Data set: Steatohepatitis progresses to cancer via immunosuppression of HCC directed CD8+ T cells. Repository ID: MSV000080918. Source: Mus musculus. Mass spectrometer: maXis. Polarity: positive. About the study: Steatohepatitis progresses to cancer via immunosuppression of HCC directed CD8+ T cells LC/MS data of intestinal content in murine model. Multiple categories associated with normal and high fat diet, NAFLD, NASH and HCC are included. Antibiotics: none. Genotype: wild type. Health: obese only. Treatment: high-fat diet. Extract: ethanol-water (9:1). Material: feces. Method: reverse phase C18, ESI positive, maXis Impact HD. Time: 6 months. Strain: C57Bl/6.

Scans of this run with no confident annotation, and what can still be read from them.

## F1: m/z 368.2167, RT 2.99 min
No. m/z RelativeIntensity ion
1 86.0980 3425
2 110.0717 1110 C5H8N3+
3 112.0781 4484
4 116.0710 4694 C5H10NO2+
5 118.0860 804 C5H12NO2+
6 120.0797 2588
7 123.1155 756
8 129.1015 1993 C6H13N2O+
9 136.0756 1158 C8H10NO+
10 140.0696 9999
11 140.1286 804
12 159.0933 756
13 166.0838 2138
14 172.0736 884
15 173.1332 723 C13H17+
16 182.0803 756
17 201.1211 1366
18 208.0743 771
19 215.1343 756
20 225.1599 5195 C12H21N2O2+
21 226.1566 1141
22 243.1236 740 C12H19O5+
23 244.1694 1511 C16H22NO+
24 253.1549 6943 C13H21N2O3+
25 254.1539 2090 C17H20NO+
26 270.1992 756
27 284.1259 916 C12H18N3O5+ loss of C6H12
28 286.1587 884
29 289.1567 964
30 320.1235 1608
31 348.1735 804
32 349.1805 1125
33 355.2634 948
34 366.1849 771
35 366.2233 2267
36 368.2207 2428 C18H30N3O5+ (precursor)
ID: C18H30N3O5+; most likely C18H29N3O5 as [M+H]+. No structure assigned. This scan alone may not settle the call. (p = 0.74)

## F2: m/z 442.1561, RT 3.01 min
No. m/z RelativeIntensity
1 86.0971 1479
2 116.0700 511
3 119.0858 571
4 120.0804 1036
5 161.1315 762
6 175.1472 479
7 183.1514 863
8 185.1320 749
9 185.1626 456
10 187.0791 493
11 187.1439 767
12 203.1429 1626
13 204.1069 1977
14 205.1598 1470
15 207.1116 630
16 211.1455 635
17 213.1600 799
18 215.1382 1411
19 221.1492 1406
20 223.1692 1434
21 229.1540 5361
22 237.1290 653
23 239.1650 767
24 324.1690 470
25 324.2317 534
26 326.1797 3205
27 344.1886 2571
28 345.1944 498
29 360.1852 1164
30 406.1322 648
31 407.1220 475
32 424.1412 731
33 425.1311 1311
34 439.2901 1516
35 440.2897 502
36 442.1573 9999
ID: Precursor loses NH3 to 425.1311. Low-mass fragments fit 120.0804 C8H10N+, 119.0858 C9H11+, 116.0700 C5H10NO2+, 86.0971 C5H12N+. Possible markers: 120.0804 (phenylalanine immonium), 86.0971 (leucine or isoleucine immonium). Ranked ion formulas (unconfirmed): C20H29ClN3O4S+, score 0.14.

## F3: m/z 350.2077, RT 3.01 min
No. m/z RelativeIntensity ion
1 84.0823 426
2 86.0990 3213
3 90.0544 1803 C3H8NO2+
4 99.0796 732
5 111.0441 437 C6H7O2+
6 116.0696 590
7 118.0716 666
8 120.0811 9999 C8H10N+
9 121.0856 710
10 129.1045 437
11 130.0652 448 C9H8N+
12 132.1042 1016
13 157.1367 984
14 159.0906 699
15 185.1286 677 C9H17N2O2+
16 188.0687 1694
17 191.1135 1246
18 192.1203 951
19 201.1212 776
20 203.1095 525
21 203.1414 1509 C12H17N3+•
22 205.0963 1595
23 211.1163 503
24 219.1121 6435 C12H15N2O2+
25 220.1194 1289
26 230.1521 536
27 240.1158 470
28 253.1634 601
29 288.1232 1924
30 292.2026 590 C16H26N3O2+ loss of C2H2O2
31 332.1337 536
32 333.2009 732
33 335.1893 623
34 340.6679 590
35 348.1417 776
36 350.2067 3454 C18H28N3O4+ (precursor)
ID: [M+H]+ of C18H27N3O4; a weak lead is Leu-Ala-Phe, CC(C)CC(N)C(=O)NC(C)C(=O)NC(Cc1ccccc1)C(=O)O or something close to it. (p = 0.51)

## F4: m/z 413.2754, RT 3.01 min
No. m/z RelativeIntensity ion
1 84.0819 604
2 86.0985 3315
3 110.0717 1581 C5H8N3+
4 116.0736 1163
5 120.0829 2162
6 121.0837 1065
7 129.1058 560
8 132.0812 648 C9H10N+
9 132.1001 702
10 136.0746 1240 C6H8N4+•
11 141.1021 582 C7H13N2O+
12 156.0771 1844 C6H10N3O2+
13 157.0927 669
14 157.1321 1811
15 175.0873 604 C10H11N2O+
16 185.1275 1361
17 187.1053 713
18 197.1317 823
19 213.1586 571
20 215.1411 790
21 229.1553 9999 C11H21N2O3+
22 230.1602 1636
23 231.1732 2108 C14H21N3+•
24 233.1646 1262 C14H21N2O+
25 253.1925 527 C14H25N2O2+
26 261.1508 702
27 284.1945 999
28 294.1466 648
29 320.2021 637
30 366.2299 669
31 368.2591 724
32 393.2463 648
33 396.1772 593
34 406.7209 746
35 411.2415 1701
36 411.7264 2480
ID: Tentative composition C20H37N4O5+. (p = 0.77)

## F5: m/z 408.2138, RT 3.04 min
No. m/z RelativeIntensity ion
1 86.0976 3188
2 102.0555 837 C4H8NO2+
3 116.0705 522 C5H10NO2+
4 119.0485 569 C8H7O+
5 120.0813 9564 C8H10N+
6 121.0849 1413
7 129.0636 683
8 129.1018 509 C6H13N2O+
9 132.1028 1031 C6H14NO2+
10 133.0624 435
11 136.0766 4929 C8H10NO+
12 159.0934 649
13 165.1013 502
14 175.1126 489 C12H15O+
15 187.1097 569
16 194.1164 462
17 197.1311 1594
18 233.1632 710
19 243.1339 2912 C11H19N2O4+
20 245.1857 536 C12H25N2O3+
21 249.1234 4475 C13H17N2O3+
22 249.1583 3249
23 250.1248 623
24 250.1515 649
25 261.1539 583
26 275.1263 556
27 276.1337 516 C14H18N3O3+
28 277.1185 9999 C14H17N2O4+
29 277.1514 4326
30 278.1211 1279
31 278.1606 683 C12H24NO6+
32 350.7060 623
33 390.2058 509
34 406.1906 543
35 406.2374 529
36 408.2133 5224 C20H30N3O6+ (precursor)
ID: [M+H]+ of C20H29N3O6; a weak lead is Phe-Leu-Glu, CC(C)CC(NC(=O)C(N)Cc1ccccc1)C(=O)NC(CCC(=O)O)C(=O)O or something close to it. (p = 0.51)

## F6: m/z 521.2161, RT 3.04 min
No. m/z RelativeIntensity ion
1 86.0993 2326
2 116.0696 1181
3 120.0821 1537
4 129.1022 941 C6H13N2O+
5 130.0656 2416 C9H8N+
6 132.0458 710
7 136.0760 2212 C8H10NO+
8 146.0618 835
9 157.0766 1146 C10H9N2+
10 158.0598 2149 C10H8NO+
11 159.0914 2424 C10H11N2+
12 175.0859 2309 C10H11N2O+
13 181.1373 701
14 185.0703 1350 C11H9N2O+
15 187.1119 915 C13H15O+
16 188.0719 1794
17 203.1037 853
18 205.0965 773 C11H13N2O2+
19 213.0885 888 C10H9N6+
20 215.1430 835 C15H19O+
21 227.0840 799
22 230.0923 915 C12H12N3O2+
23 237.1239 684 C12H17N2O3+
24 263.1352 915 C9H19N4O5+
25 289.1255 1429 C9H17N6O5+
26 300.0909 1003 C19H12N2O2+•
27 317.1248 4387 C15H17N4O4+
28 319.1339 941 C21H19O3+
29 389.1589 1421
30 443.1740 808 C25H23N4O4+ loss of CH6N2O2
31 486.1720 1003
32 504.1905 853 C26H26N5O6+ loss of NH3
33 518.2197 941
34 518.2686 1030
35 519.2433 1269
36 521.2138 9999 C26H29N6O6+ (precursor)
ID: Tentative composition C26H29N6O6+. This scan alone may not settle the call. (p = 0.63)

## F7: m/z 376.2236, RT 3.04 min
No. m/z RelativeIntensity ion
1 84.0474 355
2 85.0408 343
3 86.0973 1691 C5H12N+
4 116.0729 404
5 120.0818 4763 C8H10N+
6 130.0461 337
7 132.0799 643
8 132.1042 392
9 136.0758 355 C8H10NO+
10 148.0994 1151 C9H12N2+•
11 155.0937 435
12 159.0918 569 C10H11N2+
13 171.1173 331 C13H15+
14 209.0638 429
15 213.1568 343
16 216.1135 1035 C12H14N3O+
17 217.1323 1678
18 219.1514 325
19 227.1751 747 C12H23N2O2+
20 229.1554 5620 C11H21N2O3+
21 230.1615 949
22 233.1275 1053
23 244.1086 2744 C13H14N3O2+
24 245.1281 2749 C14H17N2O2+
25 246.1166 373
26 247.1429 2639
27 261.1210 533
28 261.1561 343
29 279.1699 692 C15H23N2O3+ loss of C5H7NO
30 305.1789 361
31 346.6718 343
32 367.2136 416
33 368.6898 318
34 374.1635 625
35 374.2607 674
36 376.2228 9999 C20H30N3O4+ (precursor)
ID: C20H30N3O4+; most likely C20H29N3O4 as [M+H]+. No structure assigned. (p = 0.81).
Chance of each structure for C20H29N3O4 [M+H]+: Phe-Pro-Ile, CCC(C)C(NC(=O)C1CCCN1C(=O)C(N)Cc1ccccc1)C(=O)O, p=31%; not listed, p=69%

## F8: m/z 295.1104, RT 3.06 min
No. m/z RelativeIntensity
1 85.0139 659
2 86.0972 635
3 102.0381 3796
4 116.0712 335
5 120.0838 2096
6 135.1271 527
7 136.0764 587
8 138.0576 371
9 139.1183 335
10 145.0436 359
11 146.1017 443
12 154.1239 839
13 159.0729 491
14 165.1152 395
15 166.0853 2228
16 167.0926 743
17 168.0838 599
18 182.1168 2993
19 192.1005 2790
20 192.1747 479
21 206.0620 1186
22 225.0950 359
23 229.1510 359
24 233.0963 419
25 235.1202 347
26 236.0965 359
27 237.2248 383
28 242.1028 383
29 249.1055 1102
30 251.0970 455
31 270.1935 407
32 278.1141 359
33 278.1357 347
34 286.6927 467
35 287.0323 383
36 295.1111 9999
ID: Tentative composition C14H19N2O3S+. This scan alone may not settle the call.

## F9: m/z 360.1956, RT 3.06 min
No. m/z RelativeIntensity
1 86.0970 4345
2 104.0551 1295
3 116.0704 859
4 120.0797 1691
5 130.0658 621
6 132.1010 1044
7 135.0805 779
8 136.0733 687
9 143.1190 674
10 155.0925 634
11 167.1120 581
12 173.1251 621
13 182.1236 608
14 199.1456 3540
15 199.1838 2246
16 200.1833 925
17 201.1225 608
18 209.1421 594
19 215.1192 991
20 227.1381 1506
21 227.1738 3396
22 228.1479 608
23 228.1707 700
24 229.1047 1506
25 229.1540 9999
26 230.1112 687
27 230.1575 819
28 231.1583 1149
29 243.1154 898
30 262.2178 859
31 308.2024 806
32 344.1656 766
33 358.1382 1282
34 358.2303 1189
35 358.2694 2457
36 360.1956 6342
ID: Tentative composition C16H30N3O4S+. This scan alone may not settle the call.

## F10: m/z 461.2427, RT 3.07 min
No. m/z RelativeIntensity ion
1 86.0973 2440 C5H12N+
2 120.0800 932 C8H10N+
3 129.1035 335
4 130.0645 409 C9H8N+
5 136.0778 401
6 143.1198 303
7 157.0968 1324 C7H13N2O2+
8 159.0932 372
9 173.1262 532
10 183.1468 368
11 187.1051 454
12 200.1348 392
13 201.1223 1001
14 205.1001 912 C8H17N2O2S+
15 215.1422 392
16 217.1563 303
17 229.1541 9999 C11H21N2O3+
18 230.1307 384
19 230.1582 1443
20 231.1708 1189 C11H23N2O3+
21 233.1624 331
22 245.1284 315
23 247.1351 303
24 259.1029 286
25 260.1014 290
26 261.1547 335
27 263.1313 307
28 328.1886 519
29 341.2245 290
30 342.2037 421 C16H28N3O5+
31 360.1955 307
32 371.7181 327
33 459.1804 303
34 459.2483 1173
35 459.2788 2118
36 461.2446 3308 C20H37N4O6S+ (precursor)
ID: C20H37N4O6S+; most likely C20H36N4O6S as [M+H]+. No structure assigned. (p = 0.87).
Chance of each structure for C20H36N4O6S [M+H]+: CCC(C)C(NC(=O)C1CCCN1C(=O)C(CCSC)NC(=O)C(N)C(C)O)C(=O)O (in silico), p=8%; CSCCC(NC(=O)C(N)C(C)O)C(=O)N1CCCC1C(=O)NC(CC(C)C)C(=O)O (in silico), p=3%; not listed, p=89%

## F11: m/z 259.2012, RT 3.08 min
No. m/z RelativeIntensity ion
1 86.0971 9999 C5H12N+
2 87.0997 787
3 89.0053 270
4 115.0370 258
5 120.0792 708
6 138.0229 427
7 139.1193 371
8 143.0826 292
9 146.1172 8549 C7H16NO2+
10 147.1222 798
11 151.0144 270
12 154.1208 393
13 158.0119 303
14 161.0960 461
15 163.0452 270
16 172.0908 348
17 184.1581 404
18 186.1246 348
19 187.1438 303
20 193.0304 303
21 197.1155 865
22 197.9988 270
23 205.1316 359
24 207.0964 461
25 212.0981 315
26 213.1620 326
27 217.0493 382
28 223.1419 573
29 231.2012 528
30 235.0836 348
31 237.1414 315
32 244.0879 393
33 251.7890 461
34 252.1245 337
35 252.1609 337
36 259.2014 9604 C13H27N2O3+ (precursor)
ID: C13H27N2O3+; most likely C13H26N2O3 as [M+H]+. No structure assigned. This scan alone may not settle the call. (p = 0.70).
Chance of each structure for C13H26N2O3 [M+H]+: Leu-leu-ome, COC(=O)C(CC(C)C)NC(=O)C(N)CC(C)C, p=7%; methyl 2-(3-isopentylureido)-3-methylpentanoate, CCC(C)C(NC(=O)NCCC(C)C)C(=O)OC, p=3%; not listed, p=90%

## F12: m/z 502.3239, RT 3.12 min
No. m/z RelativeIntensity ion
1 86.0977 3591
2 116.0735 362
3 120.0812 2522 C8H10N+
4 132.1028 541 C6H14NO2+
5 136.0766 1749 C8H10NO+
6 143.1179 1121 C7H15N2O+
7 159.0907 340
8 171.1130 445 C8H15N2O2+
9 173.1300 406
10 183.1096 327
11 183.1520 384
12 187.0826 323
13 187.1071 825 C8H15N2O3+
14 199.1078 515 C9H15N2O3+
15 201.1189 511
16 215.1358 554
17 227.0988 336
18 228.1385 353
19 229.1093 467 C12H13N4O+
20 229.1538 9999
21 230.1581 868
22 231.1553 419
23 240.1346 2073 C11H18N3O3+
24 249.1591 467
25 258.1455 2269 C11H20N3O4+
26 259.1461 637
27 261.1250 353
28 277.1550 454
29 343.2313 1252
30 371.2303 2190 C17H31N4O5+
31 460.2938 436
32 483.2376 332
33 490.7874 353
34 499.2727 393
35 500.2814 506
36 502.3242 5678 C23H44N5O7+ (precursor)
ID: Tentative composition C23H44N5O7+. This scan alone may not settle the call. (p = 0.72)

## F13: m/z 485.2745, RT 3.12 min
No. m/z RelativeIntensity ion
1 86.0977 3134
2 102.0577 594
3 104.0553 651
4 116.0751 460
5 120.0807 1130 C8H10N+
6 125.0715 619 C6H9N2O+
7 129.1003 950
8 130.0868 888 C6H12NO2+
9 136.0755 970 C8H10NO+
10 147.1127 976 C6H15N2O2+
11 159.0910 475 C10H11N2+
12 185.0993 501
13 199.1815 3195 C11H23N2O+
14 200.1815 501
15 215.1381 1105
16 227.1013 785
17 227.1747 3589 C12H23N2O2+
18 228.1789 434
19 229.1505 655
20 242.1043 366
21 245.1148 351
22 256.1457 743 C15H18N3O+
23 258.1412 842
24 261.0876 366
25 274.1184 372
26 284.1405 862 C16H18N3O2+
27 296.1162 366
28 371.1751 645 C24H23N2O2+
29 372.1927 9999 C20H26N3O4+
30 372.6899 2912
31 373.2021 2395
32 374.2190 408
33 460.2385 1512
34 482.2937 589
35 483.3044 392
36 485.2758 1776 C26H37N4O5+ (precursor)
ID: Tentative composition C26H37N4O5+. This spectrum alone may not be enough to confirm it. (p = 0.67)

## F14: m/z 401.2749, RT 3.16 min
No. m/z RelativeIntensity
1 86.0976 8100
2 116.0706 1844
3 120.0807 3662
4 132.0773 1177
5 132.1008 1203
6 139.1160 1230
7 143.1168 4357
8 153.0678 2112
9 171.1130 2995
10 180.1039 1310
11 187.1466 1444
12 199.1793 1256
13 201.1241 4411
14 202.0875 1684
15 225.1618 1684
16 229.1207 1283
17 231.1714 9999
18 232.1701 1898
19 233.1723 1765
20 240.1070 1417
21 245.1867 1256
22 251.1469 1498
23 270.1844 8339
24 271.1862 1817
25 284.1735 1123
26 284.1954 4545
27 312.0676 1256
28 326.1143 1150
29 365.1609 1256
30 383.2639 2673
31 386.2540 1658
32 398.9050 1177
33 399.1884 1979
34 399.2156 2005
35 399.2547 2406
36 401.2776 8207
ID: The ion is C19H37N4O5+. This scan alone may not settle the call.

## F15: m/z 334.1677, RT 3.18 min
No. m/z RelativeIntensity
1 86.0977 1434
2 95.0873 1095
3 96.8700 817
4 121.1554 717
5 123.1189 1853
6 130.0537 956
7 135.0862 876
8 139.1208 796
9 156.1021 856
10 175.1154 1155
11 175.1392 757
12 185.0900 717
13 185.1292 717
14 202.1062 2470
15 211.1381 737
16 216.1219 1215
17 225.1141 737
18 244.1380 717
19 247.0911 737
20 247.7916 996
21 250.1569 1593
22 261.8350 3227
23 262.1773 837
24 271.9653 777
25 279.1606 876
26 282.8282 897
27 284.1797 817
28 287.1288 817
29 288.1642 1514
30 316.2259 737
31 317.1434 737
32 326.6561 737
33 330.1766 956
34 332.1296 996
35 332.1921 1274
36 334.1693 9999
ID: Tentative composition C15H28NO5S+. This scan alone may not settle the call.

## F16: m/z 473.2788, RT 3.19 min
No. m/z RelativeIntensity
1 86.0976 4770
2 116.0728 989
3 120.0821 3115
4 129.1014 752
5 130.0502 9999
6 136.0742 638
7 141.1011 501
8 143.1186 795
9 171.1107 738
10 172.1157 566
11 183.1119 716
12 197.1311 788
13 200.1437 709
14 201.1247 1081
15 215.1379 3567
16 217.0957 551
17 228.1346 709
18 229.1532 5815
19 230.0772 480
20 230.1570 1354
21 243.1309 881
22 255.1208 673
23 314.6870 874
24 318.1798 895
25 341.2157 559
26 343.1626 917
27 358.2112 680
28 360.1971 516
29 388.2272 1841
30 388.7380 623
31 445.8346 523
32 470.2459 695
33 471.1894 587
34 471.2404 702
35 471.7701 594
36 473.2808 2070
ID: Low-mass fragments fit 143.1186 C7H15N2O+, 130.0502 C5H8NO3+.
